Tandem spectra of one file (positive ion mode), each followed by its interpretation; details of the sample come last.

Spectrum(title=1, pepmass=372.3474, masses=np.array([372.3459, 370.3013, 284.2679, 283.2625, 283.2274]), heights=np.array([903, 164, 97, 999, 32]), label=["precursor", "", "", "C18H35O2+ (loss of C4H11NO)", ""])
Call: Tentatively 2-hexadecanoyloxyethyl-(2-hydroxyethyl)-dimethylazanium, CCCCCCCCCCCCCCCC(=O)OCC[N+](C)(C)CCO or a related isomer (C22H46NO3, [M]+). (p = 0.68). It comes off at 5.1 min.
Structure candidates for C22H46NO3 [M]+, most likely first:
- 2-hexadecanoyloxyethyl-(2-hydroxyethyl)-dimethylazanium, CCCCCCCCCCCCCCCC(=O)OCC[N+](C)(C)CCO, p=0.68
- other, p=0.32

Spectrum(title=2, pepmass=369.3002, masses=np.array([369.2986, 367.1353, 355.0708, 350.2889, 340.1683, 312.6624, 310.9258, 303.1740, 291.2398, 283.2632, 270.9457, 255.0854, 213.1126, 186.9810, 184.9870, 179.0945, 177.0047, 137.0541]), heights=np.array([999, 17, 54, 15, 24, 17, 19, 13, 19, 204, 13, 13, 17, 15, 17, 15, 16, 13]), label=["precursor", "", "", "", "", "", "", "", "", "C18H35O2+ (loss of C4H6O2)", "", "", "C11H17O4+", "", "", "", "", ""])
Call: Ion formula probably C22H41O4+. This scan alone may not settle the call. (p = 0.74). It comes off at 5.1 min.

Spectrum(title=3, pepmass=369.2966, masses=np.array([369.2973, 367.2704, 367.1489, 360.1920, 349.2493, 322.1609, 304.0076, 284.2683, 283.2626, 282.8880, 221.1056, 151.1461, 95.0104]), heights=np.array([999, 19, 24, 17, 17, 12, 19, 37, 377, 24, 13, 16, 17]), label=["precursor", "", "", "", "", "", "", "", "C18H35O2+ (loss of C4H6O2)", "", "", "C11H19+", ""])
Call: Ion formula probably C22H41O4+. This scan alone may not settle the call. (p = 0.71). It comes off at 5.1 min.

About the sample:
Species: Homo sapiens
Instrument: maXis
Clinical group: healthy
Material: feces
Project: DrugMetabolism
